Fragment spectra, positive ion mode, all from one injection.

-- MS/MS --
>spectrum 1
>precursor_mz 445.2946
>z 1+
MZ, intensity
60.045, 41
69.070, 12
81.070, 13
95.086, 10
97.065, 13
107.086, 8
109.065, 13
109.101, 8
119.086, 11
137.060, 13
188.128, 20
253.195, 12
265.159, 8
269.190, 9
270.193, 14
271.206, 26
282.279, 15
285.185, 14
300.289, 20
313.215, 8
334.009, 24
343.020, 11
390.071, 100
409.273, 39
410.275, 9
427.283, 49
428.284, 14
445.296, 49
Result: Likely formula C27H40O5 ([M+H]+, ion C27H41O5+). RT = 381 s

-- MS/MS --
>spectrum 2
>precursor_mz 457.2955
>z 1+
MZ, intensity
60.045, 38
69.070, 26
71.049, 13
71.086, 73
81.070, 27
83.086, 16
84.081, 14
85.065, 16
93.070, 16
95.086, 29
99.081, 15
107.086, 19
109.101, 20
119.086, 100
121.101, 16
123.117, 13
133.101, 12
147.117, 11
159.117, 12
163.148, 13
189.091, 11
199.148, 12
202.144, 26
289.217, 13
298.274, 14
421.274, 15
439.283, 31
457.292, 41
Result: Precursor loses 2 H2O to 421.274. Low-mass fragments fit 163.148 C12H19+, 159.117 C12H15+, 147.117 C11H15+, 133.101 C10H13+, 123.117 C9H15+, 121.101 C9H13+, 119.086 C9H11+, 109.101 C8H13+, 107.086 C8H11+, 99.081 C6H11O+, 95.086 C7H11+, 93.070 C7H9+, 85.065 C5H9O+, 84.081 C5H10N+, 83.086 C6H11+, 81.070 C6H9+, 71.086 C5H11+, 71.049 C4H7O+, 69.070 C5H9+, 60.045 C2H6NO+. RT = 380 s

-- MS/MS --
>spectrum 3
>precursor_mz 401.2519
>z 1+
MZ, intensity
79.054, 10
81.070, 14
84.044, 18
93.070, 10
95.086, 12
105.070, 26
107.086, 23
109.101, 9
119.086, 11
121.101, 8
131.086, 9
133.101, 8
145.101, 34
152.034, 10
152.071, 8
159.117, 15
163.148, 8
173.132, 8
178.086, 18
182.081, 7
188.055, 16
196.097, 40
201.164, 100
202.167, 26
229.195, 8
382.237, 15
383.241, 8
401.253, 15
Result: Composition C24H34NO4+; not identified further. What was isolated is the M+1 isotope of that ion. Estimated probability 0.93. RT = 387 s

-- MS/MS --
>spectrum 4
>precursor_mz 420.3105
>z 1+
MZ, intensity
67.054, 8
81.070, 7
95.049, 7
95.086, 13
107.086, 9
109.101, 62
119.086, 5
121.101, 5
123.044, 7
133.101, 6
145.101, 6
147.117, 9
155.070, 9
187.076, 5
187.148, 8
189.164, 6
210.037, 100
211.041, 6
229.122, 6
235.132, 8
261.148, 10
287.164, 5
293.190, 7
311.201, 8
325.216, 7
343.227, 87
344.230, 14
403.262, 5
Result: Likely formula C25H38O4 ([M+NH4]+, ion C25H42NO4+). Estimated probability 0.93. RT = 387 s.
Annotated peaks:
  m/z 67.054 C5H7+
  m/z 81.070 C6H9+
  m/z 95.049 C6H7O+
  m/z 95.086 C7H11+
  m/z 107.086 C8H11+
  m/z 109.101 C8H13+
  m/z 119.086 C9H11+
  m/z 121.101 C9H13+
  m/z 123.044 C7H7O2+
  m/z 133.101 C10H13+
  m/z 145.101 C11H13+
  m/z 147.117 C11H15+
  m/z 155.070 C8H11O3+
  m/z 187.076 C12H11O2+
  m/z 187.148 C14H19+
  m/z 189.164 C14H21+
  m/z 229.122 C15H17O2+ (loss of C10H25NO2)
  m/z 261.148 C16H21O3+ (loss of C9H21NO)
  m/z 325.216 C22H29O2+ (loss of C3H13NO2)
  m/z 343.227 C22H31O3+ (loss of C3H11NO)

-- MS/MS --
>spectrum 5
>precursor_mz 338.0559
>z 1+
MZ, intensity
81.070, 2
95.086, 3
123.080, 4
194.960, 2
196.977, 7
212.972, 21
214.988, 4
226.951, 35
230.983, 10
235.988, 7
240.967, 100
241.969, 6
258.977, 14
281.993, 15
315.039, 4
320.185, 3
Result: Reads as inorganic or metal-containing ion. Estimated probability 0.80. RT = 381 s

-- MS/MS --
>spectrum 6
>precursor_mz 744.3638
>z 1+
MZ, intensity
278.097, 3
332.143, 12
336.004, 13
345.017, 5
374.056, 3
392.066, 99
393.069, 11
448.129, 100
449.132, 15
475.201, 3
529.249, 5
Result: Formula candidates: C36H60NO11P2+ 0.09. RT = 380 s

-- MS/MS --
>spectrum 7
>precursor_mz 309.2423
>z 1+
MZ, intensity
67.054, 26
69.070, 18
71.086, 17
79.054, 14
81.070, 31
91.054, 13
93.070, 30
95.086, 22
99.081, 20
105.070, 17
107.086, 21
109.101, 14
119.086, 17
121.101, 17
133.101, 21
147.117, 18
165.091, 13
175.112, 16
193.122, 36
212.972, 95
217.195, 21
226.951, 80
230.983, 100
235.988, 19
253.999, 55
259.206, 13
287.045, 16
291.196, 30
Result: Composition C19H33O3+; not identified further. A better scan would help confirm this. Estimated probability 0.97. RT = 385 s.
Annotated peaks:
  m/z 67.054 C5H7+
  m/z 69.070 C5H9+
  m/z 71.086 C5H11+
  m/z 79.054 C6H7+
  m/z 81.070 C6H9+
  m/z 91.054 C7H7+
  m/z 93.070 C7H9+
  m/z 95.086 C7H11+
  m/z 99.081 C6H11O+
  m/z 105.070 C8H9+
  m/z 107.086 C8H11+
  m/z 109.101 C8H13+
  m/z 119.086 C9H11+ (loss of C10H22O3)
  m/z 121.101 C9H13+ (loss of C10H20O3)
  m/z 133.101 C10H13+ (loss of C9H20O3)
  m/z 147.117 C11H15+ (loss of C8H18O3)
  m/z 165.091 C10H13O2+ (loss of C9H20O)
  m/z 193.122 C12H17O2+ (loss of C7H16O)
  m/z 217.195 C16H25+ (loss of C3H8O3)
  m/z 259.206 C18H27O+ (loss of CH6O2)

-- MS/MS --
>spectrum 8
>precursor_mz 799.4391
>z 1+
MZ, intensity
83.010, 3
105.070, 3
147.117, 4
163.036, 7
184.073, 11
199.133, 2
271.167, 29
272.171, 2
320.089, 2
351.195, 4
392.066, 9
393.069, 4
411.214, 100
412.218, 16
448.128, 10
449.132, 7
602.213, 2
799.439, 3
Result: Likely formula C23H32O5 ([2M+Na]+, ion C46H64NaO10+). Class: Prenol lipids. Another ion of the same compound would help confirm this. Estimated probability 0.81. RT = 382 s.
Annotated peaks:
  m/z 163.036 C7H8NaO3+
  m/z 184.073 C9H12O4+•
  m/z 271.167 C16H24NaO2+
  m/z 411.214 C23H32NaO5+
  m/z 799.439 C46H64NaO10+ (precursor)

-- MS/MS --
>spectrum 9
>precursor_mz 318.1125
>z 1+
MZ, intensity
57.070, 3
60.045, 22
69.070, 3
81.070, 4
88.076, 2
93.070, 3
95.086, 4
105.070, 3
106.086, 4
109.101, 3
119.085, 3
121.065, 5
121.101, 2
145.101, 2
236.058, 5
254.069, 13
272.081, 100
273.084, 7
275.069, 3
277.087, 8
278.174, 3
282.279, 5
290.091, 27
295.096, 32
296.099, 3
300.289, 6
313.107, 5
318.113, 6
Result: Low-mass fragments fit 121.065 C8H9O+, 60.045 C2H6NO+. RT = 381 s

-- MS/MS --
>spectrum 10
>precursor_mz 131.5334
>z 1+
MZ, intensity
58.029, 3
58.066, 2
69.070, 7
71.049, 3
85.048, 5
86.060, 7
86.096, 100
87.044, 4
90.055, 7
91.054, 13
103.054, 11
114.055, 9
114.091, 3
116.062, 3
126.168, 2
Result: Unknown. RT = 382 s

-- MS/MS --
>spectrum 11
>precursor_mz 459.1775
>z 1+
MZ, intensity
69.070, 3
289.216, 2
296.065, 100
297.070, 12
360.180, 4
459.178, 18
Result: Likely formula C26H28O6 ([M+Na]+, ion C26H28NaO6+). Estimated probability 0.84. RT = 384 s.
Annotated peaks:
  m/z 296.065 C15H13NaO5+•
  m/z 459.178 C26H28NaO6+ (precursor)

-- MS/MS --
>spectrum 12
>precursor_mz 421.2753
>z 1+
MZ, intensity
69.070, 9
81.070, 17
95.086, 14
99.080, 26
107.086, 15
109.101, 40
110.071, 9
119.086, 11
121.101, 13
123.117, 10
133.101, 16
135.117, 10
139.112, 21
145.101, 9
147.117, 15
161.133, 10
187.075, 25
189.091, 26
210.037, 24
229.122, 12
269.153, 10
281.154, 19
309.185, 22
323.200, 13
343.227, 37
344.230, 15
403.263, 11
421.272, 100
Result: Tentative composition C28H37O3+. A better scan would help confirm this. Estimated probability 0.70. RT = 384 s.
Annotated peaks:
  m/z 69.070 C5H9+
  m/z 81.070 C6H9+
  m/z 95.086 C7H11+
  m/z 99.080 C6H11O+
  m/z 107.086 C8H11+
  m/z 109.101 C8H13+
  m/z 119.086 C9H11+
  m/z 121.101 C9H13+
  m/z 123.117 C9H15+
  m/z 133.101 C10H13+
  m/z 135.117 C10H15+
  m/z 139.112 C9H15O+
  m/z 145.101 C11H13+
  m/z 147.117 C11H15+
  m/z 161.133 C12H17+
  m/z 187.075 C12H11O2+
  m/z 189.091 C12H13O2+
  m/z 229.122 C15H17O2+ (loss of C13H20O)
  m/z 269.153 C18H21O2+ (loss of C10H16O)
  m/z 281.154 C19H21O2+ (loss of C9H16O)
  m/z 309.185 C21H25O2+ (loss of C7H12O)
  m/z 323.200 C22H27O2+ (loss of C6H10O)
  m/z 343.227 C22H31O3+ (loss of C6H6)
  m/z 403.263 C28H35O2+ (loss of H2O)
  m/z 421.272 C28H37O3+ (precursor)

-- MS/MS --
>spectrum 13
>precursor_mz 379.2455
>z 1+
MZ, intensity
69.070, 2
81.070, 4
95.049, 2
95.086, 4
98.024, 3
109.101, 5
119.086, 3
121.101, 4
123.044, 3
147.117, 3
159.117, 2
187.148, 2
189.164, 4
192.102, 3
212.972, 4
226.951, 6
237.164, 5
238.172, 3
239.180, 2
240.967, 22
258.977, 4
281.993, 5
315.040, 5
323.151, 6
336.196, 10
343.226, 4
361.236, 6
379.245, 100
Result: Composition C20H36NaO5+; not identified further. A better scan would help confirm this. RT = 385 s

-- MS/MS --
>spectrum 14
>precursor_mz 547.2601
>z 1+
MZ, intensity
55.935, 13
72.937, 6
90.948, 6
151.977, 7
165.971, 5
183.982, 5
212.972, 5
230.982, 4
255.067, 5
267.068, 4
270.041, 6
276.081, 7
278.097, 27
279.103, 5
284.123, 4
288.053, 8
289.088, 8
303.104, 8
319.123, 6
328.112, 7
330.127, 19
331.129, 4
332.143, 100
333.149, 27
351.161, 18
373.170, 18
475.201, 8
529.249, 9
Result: Formula candidates: C35H35N2O4+ 0.43. RT = 380 s

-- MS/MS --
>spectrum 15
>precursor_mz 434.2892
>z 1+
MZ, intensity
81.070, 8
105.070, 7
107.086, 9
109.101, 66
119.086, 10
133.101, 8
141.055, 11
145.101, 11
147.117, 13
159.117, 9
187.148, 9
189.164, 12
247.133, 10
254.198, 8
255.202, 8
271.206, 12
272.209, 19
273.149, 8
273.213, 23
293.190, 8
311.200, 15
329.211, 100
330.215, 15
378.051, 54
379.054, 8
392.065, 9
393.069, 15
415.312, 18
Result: Likely formula C25H36O5 ([M+NH4]+, ion C25H40NO5+). Estimated probability 0.84. RT = 379 s.
Annotated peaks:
  m/z 81.070 C6H9+
  m/z 105.070 C8H9+
  m/z 107.086 C8H11+
  m/z 109.101 C8H13+
  m/z 119.086 C9H11+
  m/z 133.101 C10H13+
  m/z 141.055 C7H9O3+
  m/z 145.101 C11H13+
  m/z 147.117 C11H15+
  m/z 159.117 C12H15+
  m/z 187.148 C14H19+
  m/z 189.164 C14H21+
  m/z 247.133 C15H19O3+ (loss of C10H21NO2)
  m/z 271.206 C19H27O+ (loss of C6H13NO4)
  m/z 273.149 C17H21O3+ (loss of C8H19NO2)
  m/z 329.211 C21H29O3+ (loss of C4H11NO2)

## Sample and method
Organism or sample type: Alternaria
Instrument: Q Exactive
Sample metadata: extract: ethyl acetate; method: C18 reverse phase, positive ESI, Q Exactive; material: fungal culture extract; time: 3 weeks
Project: Chemical and Genetic Fungal Diversity
Accession: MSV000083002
